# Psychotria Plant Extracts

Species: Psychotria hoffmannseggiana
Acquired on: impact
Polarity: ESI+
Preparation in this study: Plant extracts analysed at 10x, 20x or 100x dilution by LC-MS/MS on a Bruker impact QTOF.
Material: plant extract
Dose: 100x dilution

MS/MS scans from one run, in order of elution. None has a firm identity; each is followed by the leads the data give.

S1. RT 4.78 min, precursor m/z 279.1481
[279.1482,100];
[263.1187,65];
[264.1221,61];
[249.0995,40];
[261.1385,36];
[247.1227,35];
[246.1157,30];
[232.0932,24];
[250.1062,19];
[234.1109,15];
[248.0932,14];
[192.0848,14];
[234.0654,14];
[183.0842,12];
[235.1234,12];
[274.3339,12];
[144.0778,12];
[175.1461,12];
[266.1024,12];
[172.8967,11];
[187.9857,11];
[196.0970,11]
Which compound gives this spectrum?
Tentative composition C18H19N2O+. Some main peaks are unassigned, so the spectrum may be mixed.

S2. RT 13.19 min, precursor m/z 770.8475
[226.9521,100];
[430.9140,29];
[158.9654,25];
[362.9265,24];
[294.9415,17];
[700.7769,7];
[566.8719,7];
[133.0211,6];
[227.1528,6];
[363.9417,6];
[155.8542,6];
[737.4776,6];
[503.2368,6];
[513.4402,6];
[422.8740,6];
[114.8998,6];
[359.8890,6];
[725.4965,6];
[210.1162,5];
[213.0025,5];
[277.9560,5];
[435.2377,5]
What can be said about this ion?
Probably not a sample metabolite as such: salt cluster ion, C11H7O18F6Na10+. This scan alone may not settle the call.

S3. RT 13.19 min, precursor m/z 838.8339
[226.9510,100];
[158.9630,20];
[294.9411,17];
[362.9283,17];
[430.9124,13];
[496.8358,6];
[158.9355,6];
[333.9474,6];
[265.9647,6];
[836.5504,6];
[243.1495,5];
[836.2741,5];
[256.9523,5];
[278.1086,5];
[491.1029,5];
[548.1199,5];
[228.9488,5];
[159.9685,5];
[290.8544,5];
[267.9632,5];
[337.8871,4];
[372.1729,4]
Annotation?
Probably not a sample metabolite as such: salt cluster ion, C12H8O20F6Na11+. This scan alone may not settle the call.

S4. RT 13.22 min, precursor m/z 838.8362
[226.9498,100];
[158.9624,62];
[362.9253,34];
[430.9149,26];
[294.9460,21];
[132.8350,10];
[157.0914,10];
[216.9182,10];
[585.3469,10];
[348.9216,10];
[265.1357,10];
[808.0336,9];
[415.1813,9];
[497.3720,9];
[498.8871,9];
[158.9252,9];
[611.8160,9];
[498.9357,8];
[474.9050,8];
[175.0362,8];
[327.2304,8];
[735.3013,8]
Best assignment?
Probably not a sample metabolite as such: salt cluster ion, C12H8O20F6Na11+. This scan alone may not settle the call.

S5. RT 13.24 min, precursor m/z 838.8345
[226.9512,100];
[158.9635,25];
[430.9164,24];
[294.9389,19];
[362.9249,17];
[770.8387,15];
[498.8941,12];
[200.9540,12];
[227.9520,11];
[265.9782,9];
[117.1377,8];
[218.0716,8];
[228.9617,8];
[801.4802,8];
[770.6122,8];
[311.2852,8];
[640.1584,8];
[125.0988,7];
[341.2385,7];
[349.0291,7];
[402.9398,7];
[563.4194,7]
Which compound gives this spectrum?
Probably not a sample metabolite as such: salt cluster ion, C9H8O17F12P2Na7+. This scan alone may not settle the call.
